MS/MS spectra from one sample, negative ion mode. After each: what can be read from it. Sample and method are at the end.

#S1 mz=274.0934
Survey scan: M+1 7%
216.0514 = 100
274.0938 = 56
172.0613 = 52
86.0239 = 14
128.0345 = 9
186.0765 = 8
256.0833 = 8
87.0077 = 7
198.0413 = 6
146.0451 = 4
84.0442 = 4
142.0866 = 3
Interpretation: Ion formula probably C11H16NO7-. RT 571 s.
Assigned peaks: 274.0938 C11H16NO7- (precursor) | 256.0833 C11H14NO6- | 216.0514 C8H10NO6- | 198.0413 C8H8NO5- | 186.0765 C8H12NO4- | 172.0613 C7H10NO4- | 86.0239 C3H4NO2-

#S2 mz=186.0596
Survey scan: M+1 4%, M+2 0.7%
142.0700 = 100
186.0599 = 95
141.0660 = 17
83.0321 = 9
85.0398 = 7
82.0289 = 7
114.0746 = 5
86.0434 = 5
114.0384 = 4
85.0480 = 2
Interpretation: Losses from the precursor: CO2 to 142.0700. Formula candidates: C8H12NO2S- (35% of fragment height). RT 480 s.

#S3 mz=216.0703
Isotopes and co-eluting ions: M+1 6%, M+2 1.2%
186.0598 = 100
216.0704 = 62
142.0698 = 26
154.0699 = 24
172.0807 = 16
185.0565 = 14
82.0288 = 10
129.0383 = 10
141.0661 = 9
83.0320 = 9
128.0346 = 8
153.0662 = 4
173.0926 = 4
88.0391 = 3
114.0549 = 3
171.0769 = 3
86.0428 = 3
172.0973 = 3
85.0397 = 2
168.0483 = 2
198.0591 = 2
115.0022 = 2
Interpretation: Losses from the precursor: CH2O to 186.0598, CO2 to 172.0807, C2H2O3 to 142.0698. Formula candidates: C9H14NO3S- (48% of fragment height). The first would be C9H15NO3S as [M-H]-. If C9H14NO3S-: peaks explained: 186.0598 C8H12NO2S-, 172.0807 C8H14NOS-, 154.0699 C8H12NS-, 142.0698 C7H12NS-, 129.0383 C6H9OS-, 128.0346 C5H6NO3-. RT 501 s.

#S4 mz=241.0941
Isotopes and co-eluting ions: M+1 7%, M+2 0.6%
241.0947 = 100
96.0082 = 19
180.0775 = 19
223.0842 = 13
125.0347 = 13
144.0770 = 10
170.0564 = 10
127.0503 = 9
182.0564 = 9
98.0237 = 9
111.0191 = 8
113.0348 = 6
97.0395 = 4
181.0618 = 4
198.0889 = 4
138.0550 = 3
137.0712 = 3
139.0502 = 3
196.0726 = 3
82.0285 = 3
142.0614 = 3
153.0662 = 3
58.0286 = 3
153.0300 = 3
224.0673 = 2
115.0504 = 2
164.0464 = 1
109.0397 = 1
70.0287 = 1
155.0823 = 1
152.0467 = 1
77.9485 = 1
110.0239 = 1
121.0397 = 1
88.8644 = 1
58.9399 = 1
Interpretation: Losses from the precursor: NH3 to 224.0673, H2O to 223.0842, HNCO to 198.0889, CH3NO to 196.0726. Formula candidates: C9H13N4O4- (46% of fragment height). The first would be C9H14N4O4 as [M-H]-. If C9H13N4O4-: fragments: 224.0673 C9H10N3O4-, 223.0842 C9H11N4O3-, 198.0889 C8H12N3O3-, 196.0726 C8H10N3O3-, 181.0618 C8H9N2O3-, 180.0775 C8H10N3O2-, 164.0464 C7H6N3O2-, 155.0823 C7H11N2O2-, 153.0300 C6H5N2O3-, 152.0467 C6H6N3O2-, 113.0348 C4H5N2O2-. RT 515 s.

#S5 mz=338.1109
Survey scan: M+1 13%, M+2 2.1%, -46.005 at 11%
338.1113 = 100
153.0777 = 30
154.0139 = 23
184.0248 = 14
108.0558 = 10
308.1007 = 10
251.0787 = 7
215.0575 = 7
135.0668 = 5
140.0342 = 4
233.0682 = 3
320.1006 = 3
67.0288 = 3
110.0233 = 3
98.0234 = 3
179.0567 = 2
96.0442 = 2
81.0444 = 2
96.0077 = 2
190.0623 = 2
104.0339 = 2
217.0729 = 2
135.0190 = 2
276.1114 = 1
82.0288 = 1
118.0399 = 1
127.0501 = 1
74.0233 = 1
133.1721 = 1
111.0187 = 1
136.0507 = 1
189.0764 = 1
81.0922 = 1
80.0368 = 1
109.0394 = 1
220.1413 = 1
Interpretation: Ion formula probably C13H16N5O6-. RT 568 s.
Assigned peaks: 338.1113 C13H16N5O6- (precursor) | 320.1006 C13H14N5O5- | 308.1007 C12H14N5O5- | 276.1114 C12H14N5O3- | 251.0787 C10H11N4O4- | 233.0682 C10H9N4O3- | 215.0575 C10H7N4O2- | 190.0623 C9H8N3O2- | 184.0248 C7H6NO5- | 179.0567 C6H11O6- | 140.0342 C4H4N4O2-• | 135.0668 C5H11O4-

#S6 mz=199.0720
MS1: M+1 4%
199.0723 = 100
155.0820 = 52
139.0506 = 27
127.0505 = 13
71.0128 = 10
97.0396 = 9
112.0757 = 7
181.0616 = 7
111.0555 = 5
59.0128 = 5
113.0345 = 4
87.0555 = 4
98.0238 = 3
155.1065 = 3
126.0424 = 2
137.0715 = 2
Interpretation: Ion formula probably C8H11N2O4-. This ion alone may not settle the call. RT 480 s.
Assigned peaks: 199.0723 C8H11N2O4- (precursor) | 181.0616 C8H9N2O3- | 155.0820 C7H11N2O2- | 139.0506 C6H7N2O2-

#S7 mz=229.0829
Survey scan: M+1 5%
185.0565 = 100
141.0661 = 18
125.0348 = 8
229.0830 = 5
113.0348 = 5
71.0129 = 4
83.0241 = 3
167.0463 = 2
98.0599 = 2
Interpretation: Formula candidates: C9H13N2O5- (35% of fragment height). The first would be C9H14N2O5 as [M-H]-. RT 515 s.

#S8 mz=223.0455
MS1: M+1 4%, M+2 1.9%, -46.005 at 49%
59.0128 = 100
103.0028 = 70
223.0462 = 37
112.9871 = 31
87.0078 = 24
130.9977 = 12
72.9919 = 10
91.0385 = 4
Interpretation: The ion is C7H11O8-. RT 568 s.

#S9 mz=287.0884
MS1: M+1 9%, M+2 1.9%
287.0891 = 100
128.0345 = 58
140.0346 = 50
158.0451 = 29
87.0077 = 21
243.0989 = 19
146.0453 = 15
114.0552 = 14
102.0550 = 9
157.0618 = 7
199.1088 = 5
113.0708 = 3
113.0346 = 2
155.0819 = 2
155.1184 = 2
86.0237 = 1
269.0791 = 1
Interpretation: Losses from the precursor: CO2 to 243.0989, C5H7NO3 to 158.0451. Low-mass fragments fit 157.0618 C6H9N2O3-. RT 557 s.

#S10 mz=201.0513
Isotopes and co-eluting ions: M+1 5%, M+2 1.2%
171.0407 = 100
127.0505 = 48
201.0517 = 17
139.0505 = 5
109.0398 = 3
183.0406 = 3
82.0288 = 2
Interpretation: Losses from the precursor: CH2O to 171.0407, C2H2O3 to 127.0505. Low-mass fragments fit 171.0407 C6H7N2O4-. RT 578 s.

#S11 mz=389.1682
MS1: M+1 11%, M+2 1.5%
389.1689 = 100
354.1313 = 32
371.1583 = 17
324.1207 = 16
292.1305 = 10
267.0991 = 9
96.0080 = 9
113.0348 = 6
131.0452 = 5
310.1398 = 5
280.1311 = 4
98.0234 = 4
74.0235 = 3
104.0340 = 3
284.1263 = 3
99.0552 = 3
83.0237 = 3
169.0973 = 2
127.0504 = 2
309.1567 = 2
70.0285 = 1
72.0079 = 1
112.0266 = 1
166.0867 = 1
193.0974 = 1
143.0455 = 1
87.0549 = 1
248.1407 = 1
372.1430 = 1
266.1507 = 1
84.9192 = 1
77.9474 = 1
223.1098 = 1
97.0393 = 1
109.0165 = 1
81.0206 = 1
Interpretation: Ion formula probably C15H25N4O8-. RT 535 s.
Assigned peaks: 389.1689 C15H25N4O8- (precursor) | 371.1583 C15H23N4O7- | 354.1313 C15H20N3O7- | 324.1207 C14H18N3O6- | 292.1305 C14H18N3O4- | 284.1263 C12H18N3O5- | 280.1311 C13H18N3O4- | 267.0991 C12H15N2O5-

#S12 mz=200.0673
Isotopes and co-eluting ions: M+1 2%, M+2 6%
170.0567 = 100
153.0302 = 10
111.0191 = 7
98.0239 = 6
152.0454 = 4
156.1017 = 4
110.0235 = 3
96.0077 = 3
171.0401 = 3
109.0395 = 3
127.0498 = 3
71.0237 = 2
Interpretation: Ion formula probably C7H10N3O4-. RT 522 s.
Structure candidates for C7H11N3O4 [M-H]-, most likely first: 0.05 2-[5-(hydroxymethyl)-3,6-dioxopiperazin-2-yl]acetamide, NC(=O)CC1NC(=O)C(CO)NC1=O (in silico) | 0.04 O=C1CNC(=O)C(CO)NC(=O)CN1 (in silico) | 0.04 C=C(NC=O)C(=O)NC(CO)C(N)=O (in silico) | 0.87 something else
Assigned peaks: 170.0567 C6H8N3O3- | 153.0302 C6H5N2O3-

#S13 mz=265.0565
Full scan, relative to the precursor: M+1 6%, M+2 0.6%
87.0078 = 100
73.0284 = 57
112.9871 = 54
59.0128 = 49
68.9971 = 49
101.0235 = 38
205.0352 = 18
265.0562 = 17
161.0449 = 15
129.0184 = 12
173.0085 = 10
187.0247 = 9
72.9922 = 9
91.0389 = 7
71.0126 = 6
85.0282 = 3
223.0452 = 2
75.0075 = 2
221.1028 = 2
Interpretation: The ion is C9H13O9-. RT 490 s.

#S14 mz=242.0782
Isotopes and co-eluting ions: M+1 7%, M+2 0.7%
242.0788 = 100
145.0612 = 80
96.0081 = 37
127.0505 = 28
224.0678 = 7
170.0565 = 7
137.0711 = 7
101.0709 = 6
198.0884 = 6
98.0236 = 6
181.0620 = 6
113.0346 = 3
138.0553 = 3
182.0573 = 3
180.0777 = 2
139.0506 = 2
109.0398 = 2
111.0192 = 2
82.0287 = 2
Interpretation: Ion formula probably C9H12N3O5-. RT 623 s.
Assigned peaks: 242.0788 C9H12N3O5- (precursor) | 224.0678 C9H10N3O4- | 198.0884 C8H12N3O3- | 181.0620 C8H9N2O3- | 170.0565 C6H8N3O3- | 145.0612 C5H9N2O3- | 127.0505 C5H7N2O2-

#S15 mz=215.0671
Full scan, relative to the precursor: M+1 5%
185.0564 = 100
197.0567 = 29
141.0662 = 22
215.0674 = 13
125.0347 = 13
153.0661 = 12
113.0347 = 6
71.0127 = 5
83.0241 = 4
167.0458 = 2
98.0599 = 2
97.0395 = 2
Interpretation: Losses from the precursor: H2O to 197.0567, CH2O to 185.0564, C2H2O3 to 141.0662. Formula candidates: C8H11N2O5- (39% of fragment height). The first would be C8H12N2O5 as [M-H]-. If C8H11N2O5-: fragments: 197.0567 C8H9N2O4-, 185.0564 C7H9N2O4-, 141.0662 C6H9N2O2-. RT 578 s.

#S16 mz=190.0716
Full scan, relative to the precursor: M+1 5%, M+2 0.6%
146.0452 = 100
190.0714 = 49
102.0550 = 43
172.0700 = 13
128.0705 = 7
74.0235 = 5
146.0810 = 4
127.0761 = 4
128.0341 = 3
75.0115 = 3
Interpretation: Ion formula probably C7H12NO5-. This spectrum alone may not be enough to confirm it. RT 568 s.
Assigned peaks: 190.0714 C7H12NO5- (precursor) | 146.0452 C5H8NO4-

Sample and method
Sample origin: Homo sapiens
Instrument: Thermo Q Exactive HF hybrid Orbitrap
This injection: clinical group: peanut allergic; material: feces; time: infancy; chromatography: HILIC; SeQuant ZIC-pHILIC (150 x 2.1 mm,5um); allergic infant: Allergic infant
Title: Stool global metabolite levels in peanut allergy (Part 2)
